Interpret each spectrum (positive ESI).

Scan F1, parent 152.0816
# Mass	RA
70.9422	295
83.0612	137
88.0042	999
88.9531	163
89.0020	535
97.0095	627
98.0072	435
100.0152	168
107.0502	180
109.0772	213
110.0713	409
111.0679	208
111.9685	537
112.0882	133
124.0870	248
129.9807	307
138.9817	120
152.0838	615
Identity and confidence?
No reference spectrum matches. No confident formula. Losses from the precursor: CO to 124.0870, C2H2O to 110.0713, HNCO to 109.0772. Fragments with one fitting formula: 109.0772 C6H9N2+, 107.0502 C7H7O+, 83.0612 C4H7N2+. Eluted at 5.2 min.

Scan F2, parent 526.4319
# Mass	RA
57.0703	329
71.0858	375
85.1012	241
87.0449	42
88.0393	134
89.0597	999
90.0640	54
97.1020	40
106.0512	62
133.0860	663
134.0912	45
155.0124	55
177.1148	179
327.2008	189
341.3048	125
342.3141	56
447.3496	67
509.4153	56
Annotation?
[M+NH4]+ of C27H56O8; a weak lead is CCCCCCCCCCCCCOCCOCCOCCOCCOCCOCCOCCO or something close to it. Class: Organooxygen compounds. Estimated probability 0.68. Eluted at 5.6 min.
Possible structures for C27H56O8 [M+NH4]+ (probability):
CCCCCCCCCCCCCOCCOCCOCCOCCOCCOCCOCCO: 68%
CC(C)CCCCCCCCCCOCCOCCOCCOCCOCCOCCOCCO: 4%
not listed: 28%
Peak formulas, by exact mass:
327.2008 = C14H31O8+
97.1020 = C7H13+
87.0449 = C4H7O2+
85.1012 = C6H13+
71.0858 = C5H11+
57.0703 = C4H9+

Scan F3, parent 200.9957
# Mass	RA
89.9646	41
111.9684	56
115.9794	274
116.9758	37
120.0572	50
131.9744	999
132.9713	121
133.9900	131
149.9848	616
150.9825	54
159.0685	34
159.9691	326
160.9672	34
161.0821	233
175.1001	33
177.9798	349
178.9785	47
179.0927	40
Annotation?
Likely inorganic or metal-containing ion. Estimated probability 0.80. Eluted at 5.5 min.

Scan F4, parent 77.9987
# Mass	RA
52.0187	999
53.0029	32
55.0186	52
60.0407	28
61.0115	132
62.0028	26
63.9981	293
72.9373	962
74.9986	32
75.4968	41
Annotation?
Likely inorganic or metal-containing ion. A better scan would help confirm this. Estimated probability 0.78. Eluted at 5.5 min.

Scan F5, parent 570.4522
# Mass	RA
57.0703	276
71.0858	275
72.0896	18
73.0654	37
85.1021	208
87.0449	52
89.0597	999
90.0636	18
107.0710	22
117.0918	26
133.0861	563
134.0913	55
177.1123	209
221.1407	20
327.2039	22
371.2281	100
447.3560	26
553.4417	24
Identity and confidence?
Likely formula C29H60O9 ([M+NH4]+, ion C29H64NO9+). Class: Organooxygen compounds. Estimated probability 0.99. Eluted at 5.6 min.
Possible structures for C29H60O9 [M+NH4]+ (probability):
CCCCCCCCCCCCCOCCOCCOCCOCCOCCOCCOCCOCCO: 22%
CCCCCCCCCCCC(C)OCCOCCOCCOCCOCCOCCOCCOCCO: 15%
not listed: 63%
Peak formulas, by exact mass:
371.2281 = C16H35O9+
177.1123 = C8H17O4+
133.0861 = C6H13O3+
89.0597 = C4H9O2+
87.0449 = C4H7O2+
85.1021 = C6H13+
71.0858 = C5H11+
57.0703 = C4H9+

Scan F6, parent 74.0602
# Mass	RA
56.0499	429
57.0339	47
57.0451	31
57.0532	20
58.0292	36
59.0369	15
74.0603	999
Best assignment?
Likely formula C3H7NO ([M+H]+, ion C3H8NO+). Estimated probability 0.96. Eluted at 5.5 min.
Possible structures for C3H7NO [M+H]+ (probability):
Aminoacetone, CC(=O)CN: 42%
Acetone oxime, CC(C)=NO: 6%
N-Methylacetamide, CNC(C)=O: 3%
3-Aminopropanal, NCCC=O: 3%
not listed: 46%
Peak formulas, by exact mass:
74.0603 = C3H8NO+ (precursor)
58.0292 = C2H4NO+ (CH4 lost)
57.0339 = C3H5O+ (NH3 lost)
56.0499 = C3H6N+ (H2O lost)

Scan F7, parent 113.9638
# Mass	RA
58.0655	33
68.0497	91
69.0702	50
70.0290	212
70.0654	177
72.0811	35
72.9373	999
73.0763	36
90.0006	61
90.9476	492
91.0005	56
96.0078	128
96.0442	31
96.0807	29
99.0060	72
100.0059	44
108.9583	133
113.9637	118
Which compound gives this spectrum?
Probably not a sample metabolite as such: iron adduct ion, FeC2H4NO+. Estimated probability 0.97. Eluted at 5.2 min.

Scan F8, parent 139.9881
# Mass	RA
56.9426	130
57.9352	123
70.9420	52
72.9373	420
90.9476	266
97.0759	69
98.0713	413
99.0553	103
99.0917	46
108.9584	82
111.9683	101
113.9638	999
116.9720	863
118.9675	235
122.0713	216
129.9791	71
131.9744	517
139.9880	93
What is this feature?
Likely inorganic or metal-containing ion. Estimated probability 0.80. Eluted at 5.5 min.

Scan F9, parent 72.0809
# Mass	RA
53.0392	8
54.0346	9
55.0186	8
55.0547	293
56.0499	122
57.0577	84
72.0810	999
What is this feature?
Likely formula C4H9N ([M+H]+, ion C4H10N+). Estimated probability 0.85. Eluted at 5.4 min.
Peak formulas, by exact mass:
72.0810 = C4H10N+ (precursor)
56.0499 = C3H6N+ (CH4 lost)
55.0547 = C4H7+ (NH3 lost)

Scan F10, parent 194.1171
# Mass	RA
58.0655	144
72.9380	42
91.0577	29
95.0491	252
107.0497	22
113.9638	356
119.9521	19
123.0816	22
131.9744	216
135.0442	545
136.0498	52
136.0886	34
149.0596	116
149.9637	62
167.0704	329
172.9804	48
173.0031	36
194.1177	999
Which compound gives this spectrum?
Likely formula C11H15NO2 ([M+H]+, ion C11H16NO2+). A better scan would help confirm this. Estimated probability 0.78. Eluted at 5.2 min.
Peak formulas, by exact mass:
194.1177 = C11H16NO2+ (precursor)
149.0596 = C9H9O2+ (C2H7N lost)
135.0442 = C8H7O2+ (C3H9N lost)
123.0816 = C8H11O+ (C3H5NO lost)
107.0497 = C7H7O+ (C4H9NO lost)
95.0491 = C6H7O+ (C5H9NO lost)
58.0655 = C3H8N+

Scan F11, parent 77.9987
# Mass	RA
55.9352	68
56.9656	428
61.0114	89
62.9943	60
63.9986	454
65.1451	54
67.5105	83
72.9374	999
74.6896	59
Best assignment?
Likely inorganic or metal-containing ion. Estimated probability 0.80. Eluted at 5.2 min.

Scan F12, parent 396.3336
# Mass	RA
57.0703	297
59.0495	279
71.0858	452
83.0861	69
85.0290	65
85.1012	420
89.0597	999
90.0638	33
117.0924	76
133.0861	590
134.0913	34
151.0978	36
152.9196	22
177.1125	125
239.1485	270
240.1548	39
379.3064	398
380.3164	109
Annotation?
[M+NH4]+ of C20H42O6; a weak lead is 2-[2-[2-[2-(2-decoxyethoxy)ethoxy]ethoxy]ethoxy]ethanol, CCCCCCCCCCOCCOCCOCCOCCOCCO or something close to it. Class: Organooxygen compounds. Estimated probability 0.51. Eluted at 5.1 min.
Possible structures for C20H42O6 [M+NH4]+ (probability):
2-[2-[2-[2-(2-decoxyethoxy)ethoxy]ethoxy]ethoxy]ethanol, CCCCCCCCCCOCCOCCOCCOCCOCCO: 51%
CCCCC(C)CCCCOCCOCCOCCOCCOCCO: 6%
CCCCCCC(C)CCOCCOCCOCCOCCOCCO: 5%
CC(C)CCCCCCCOCCOCCOCCOCCOCCO: 4%
CCCCCC(C)CCCOCCOCCOCCOCCOCCO: 4%
not listed: 30%
Peak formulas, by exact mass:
379.3064 = C20H43O6+ (NH3 lost)
239.1485 = C10H23O6+
177.1125 = C8H17O4+
133.0861 = C6H13O3+
117.0924 = C6H13O2+
89.0597 = C4H9O2+
85.1012 = C6H13+
85.0290 = C4H5O2+
83.0861 = C6H11+
71.0858 = C5H11+
59.0495 = C3H7O+
57.0703 = C4H9+

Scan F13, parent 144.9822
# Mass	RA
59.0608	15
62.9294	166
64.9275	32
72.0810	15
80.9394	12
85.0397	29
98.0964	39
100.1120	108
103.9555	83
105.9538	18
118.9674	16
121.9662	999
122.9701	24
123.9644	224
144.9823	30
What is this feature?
Likely inorganic or metal-containing ion. Estimated probability 0.80. Eluted at 5.5 min.

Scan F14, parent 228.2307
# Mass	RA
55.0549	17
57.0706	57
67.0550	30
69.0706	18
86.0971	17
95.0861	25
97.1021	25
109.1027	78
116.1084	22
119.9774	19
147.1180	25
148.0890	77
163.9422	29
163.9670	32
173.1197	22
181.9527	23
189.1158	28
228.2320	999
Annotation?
Composition C14H30NO+; not identified further. A better scan would help confirm this. Eluted at 5.2 min.

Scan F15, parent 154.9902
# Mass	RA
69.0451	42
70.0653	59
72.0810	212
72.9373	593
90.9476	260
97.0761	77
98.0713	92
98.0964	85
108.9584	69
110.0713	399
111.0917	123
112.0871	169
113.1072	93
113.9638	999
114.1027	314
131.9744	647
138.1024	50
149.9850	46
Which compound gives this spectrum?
Probably not a sample metabolite as such: iron adduct ion, FeC4H7N2O+. Estimated probability 0.95. Eluted at 5.5 min.

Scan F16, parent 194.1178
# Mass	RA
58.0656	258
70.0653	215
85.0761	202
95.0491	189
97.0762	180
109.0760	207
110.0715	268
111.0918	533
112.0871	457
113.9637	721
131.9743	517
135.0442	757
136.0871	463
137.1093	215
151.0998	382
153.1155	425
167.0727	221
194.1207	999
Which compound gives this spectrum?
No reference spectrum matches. No confident formula. Losses from the precursor: C3H9N to 135.0442. Fragments with one fitting formula: 85.0761 C4H9N2+, 70.0653 C4H8N+, 58.0656 C3H8N+. Often a marker: 70.0653 (proline immonium); isomers are possible. Eluted at 5.6 min.

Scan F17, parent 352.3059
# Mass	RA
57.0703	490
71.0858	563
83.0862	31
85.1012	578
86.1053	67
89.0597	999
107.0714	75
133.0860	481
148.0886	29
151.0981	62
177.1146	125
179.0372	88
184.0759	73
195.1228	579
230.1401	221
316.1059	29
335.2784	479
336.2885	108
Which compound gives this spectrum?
Likely formula C18H38O5 ([M+NH4]+, ion C18H42NO5+). Class: Organooxygen compounds. A better scan would help confirm this. Estimated probability 0.89. Eluted at 5.1 min.
Possible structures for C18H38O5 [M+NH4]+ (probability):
2-[2-[2-(2-decoxyethoxy)ethoxy]ethoxy]ethanol, CCCCCCCCCCOCCOCCOCCOCCO: 26%
2-[2-[2-[2-(8-methylnonoxy)ethoxy]ethoxy]ethoxy]ethanol, CC(C)CCCCCCCOCCOCCOCCOCCO: 3%
not listed: 71%
Peak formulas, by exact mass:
335.2784 = C18H39O5+ (NH3 lost)
195.1228 = C8H19O5+
107.0714 = C4H11O3+
85.1012 = C6H13+
71.0858 = C5H11+
57.0703 = C4H9+

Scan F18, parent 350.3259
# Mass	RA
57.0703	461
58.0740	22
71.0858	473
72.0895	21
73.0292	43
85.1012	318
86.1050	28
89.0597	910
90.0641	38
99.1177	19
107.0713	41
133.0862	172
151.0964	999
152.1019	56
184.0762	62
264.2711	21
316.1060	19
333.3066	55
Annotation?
[M+NH4]+ of C19H40O4; a weak lead is 2-[2-(2-tridecoxyethoxy)ethoxy]ethanol, CCCCCCCCCCCCCOCCOCCOCCO or something close to it. Class: Organooxygen compounds. Estimated probability 0.59. Eluted at 5.6 min.
Possible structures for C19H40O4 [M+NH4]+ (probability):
2-[2-(2-tridecoxyethoxy)ethoxy]ethanol, CCCCCCCCCCCCCOCCOCCOCCO: 59%
2-[2-[2-(11-methyldodecoxy)ethoxy]ethoxy]ethanol, CC(C)CCCCCCCCCCOCCOCCOCCO: 7%
not listed: 34%
Peak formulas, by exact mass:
151.0964 = C6H15O4+
107.0713 = C4H11O3+
85.1012 = C6H13+
73.0292 = C3H5O2+
71.0858 = C5H11+
57.0703 = C4H9+

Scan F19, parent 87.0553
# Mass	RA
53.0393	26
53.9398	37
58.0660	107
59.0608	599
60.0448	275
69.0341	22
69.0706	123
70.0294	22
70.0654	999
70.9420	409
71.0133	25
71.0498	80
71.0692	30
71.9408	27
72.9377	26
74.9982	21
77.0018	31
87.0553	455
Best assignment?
Likely formula C3H6N2O ([M+H]+, ion C3H7N2O+). Eluted at 5.3 min.

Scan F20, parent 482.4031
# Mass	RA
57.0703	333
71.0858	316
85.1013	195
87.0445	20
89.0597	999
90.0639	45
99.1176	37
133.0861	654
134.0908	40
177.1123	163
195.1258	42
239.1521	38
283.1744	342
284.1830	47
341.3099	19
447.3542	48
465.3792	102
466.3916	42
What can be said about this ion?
Likely formula C25H52O7 ([M+NH4]+, ion C25H56NO7+). Estimated probability 0.81. Eluted at 5.6 min.
Possible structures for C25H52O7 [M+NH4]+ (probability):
CCCCCCCCCCCCCOCCOCCOCCOCCOCCOCCO: 13%
CCCCCCCCCCCC(C)OCCOCCOCCOCCOCCOCCO (in silico): 7%
not listed: 80%
Peak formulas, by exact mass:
465.3792 = C25H53O7+ (NH3 lost)
283.1744 = C12H27O7+
85.1013 = C6H13+
71.0858 = C5H11+
57.0703 = C4H9+

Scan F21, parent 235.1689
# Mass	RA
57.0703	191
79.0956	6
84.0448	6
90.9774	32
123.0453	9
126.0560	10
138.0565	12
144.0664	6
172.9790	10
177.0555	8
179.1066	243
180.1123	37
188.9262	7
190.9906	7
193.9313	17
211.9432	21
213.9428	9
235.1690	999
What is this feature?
Likely 3,5-Ditert-butyl-4-hydroxybenzaldehyde, CC(C)(C)c1cc(C=O)cc(C(C)(C)C)c1O (C15H22O2, [M+H]+). A better scan would help confirm this. Estimated probability 0.80. Eluted at 5.2 min.
Possible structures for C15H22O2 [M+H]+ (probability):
3,5-Ditert-butyl-4-hydroxybenzaldehyde, CC(C)(C)c1cc(C=O)cc(C(C)(C)C)c1O: 80%
3,5-Di-tert-butylsalicylaldehyde, CC(C)(C)c1cc(C=O)c(O)c(C(C)(C)C)c1: 7%
not listed: 13%
Peak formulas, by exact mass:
235.1690 = C15H23O2+ (precursor)
179.1066 = C11H15O2+ from *c1cc(C=O)cc(C(C)(C)C)c1O
57.0703 = C4H9+ from *C(C)(C)C

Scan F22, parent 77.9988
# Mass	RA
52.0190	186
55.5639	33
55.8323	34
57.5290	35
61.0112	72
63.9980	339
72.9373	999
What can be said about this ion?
Likely inorganic or metal-containing ion. A better scan would help confirm this. Estimated probability 0.78. Eluted at 5.3 min.

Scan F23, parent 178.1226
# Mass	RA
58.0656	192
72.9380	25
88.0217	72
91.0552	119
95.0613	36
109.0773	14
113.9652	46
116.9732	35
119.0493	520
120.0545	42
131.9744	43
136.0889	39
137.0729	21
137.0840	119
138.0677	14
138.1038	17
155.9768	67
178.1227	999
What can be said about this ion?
Likely formula C11H16NO ([M]+, ion C11H16NO+). Estimated probability 0.81. Eluted at 5.4 min.
Possible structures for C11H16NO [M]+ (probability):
trimethyl(phenacyl)azanium, C[N+](C)(C)CC(=O)c1ccccc1: 16%
(3-formylphenyl)methyl-trimethylazanium, C[N+](C)(C)Cc1cccc(C=O)c1: 4%
(2-formylphenyl)methyl-trimethylazanium, C[N+](C)(C)Cc1ccccc1C=O: 3%
not listed: 77%
Peak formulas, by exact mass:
178.1227 = C11H16NO+ (precursor)
119.0493 = C8H7O+ (C3H9N lost)
91.0552 = C7H7+ (C4H9NO lost)
58.0656 = C3H8N+

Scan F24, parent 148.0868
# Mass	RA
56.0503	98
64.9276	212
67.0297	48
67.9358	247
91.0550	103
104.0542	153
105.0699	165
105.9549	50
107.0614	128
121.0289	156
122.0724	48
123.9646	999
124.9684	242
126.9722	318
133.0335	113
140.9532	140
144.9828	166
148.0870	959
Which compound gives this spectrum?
Ion formula probably C8H10N3+. A better scan would help confirm this. Some main peaks are unassigned, so the spectrum may be mixed. Eluted at 5.3 min.

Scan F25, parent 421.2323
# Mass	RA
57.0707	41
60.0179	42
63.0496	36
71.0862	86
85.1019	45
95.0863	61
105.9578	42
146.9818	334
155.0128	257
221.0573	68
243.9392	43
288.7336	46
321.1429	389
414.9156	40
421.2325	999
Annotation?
Tentatively Tri(butoxyethyl)phosphate, CCCCOCCOP(=O)(OCCOCCCC)OCCOCCCC (C18H39O7P, [M+Na]+). Class: Organic phosphoric acids and derivatives. Estimated probability 0.63. Eluted at 5.3 min.
Possible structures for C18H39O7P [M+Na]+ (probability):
Tri(butoxyethyl)phosphate, CCCCOCCOP(=O)(OCCOCCCC)OCCOCCCC: 67%
tris[2-(2-methylpropoxy)ethyl] phosphate, CC(C)COCCOP(=O)(OCCOCC(C)C)OCCOCC(C)C: 16%
tris[2-[(2-methylpropan-2-yl)oxy]ethyl] phosphate, CC(C)(C)OCCOP(=O)(OCCOC(C)(C)C)OCCOC(C)(C)C: 4%
not listed: 13%
Peak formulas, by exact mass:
421.2325 = C18H39NaO7P+ (precursor)
321.1429 = C12H27NaO6P+
146.9818 = C2H5NaO4P+
95.0863 = C7H11+
85.1019 = C6H13+
71.0862 = C5H11+
57.0707 = C4H9+

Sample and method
MS platform: Q-Exactive
Run type: blank
Title: Mouse Fecal Metabolites
Tags: Mouse, Fecal, Feces
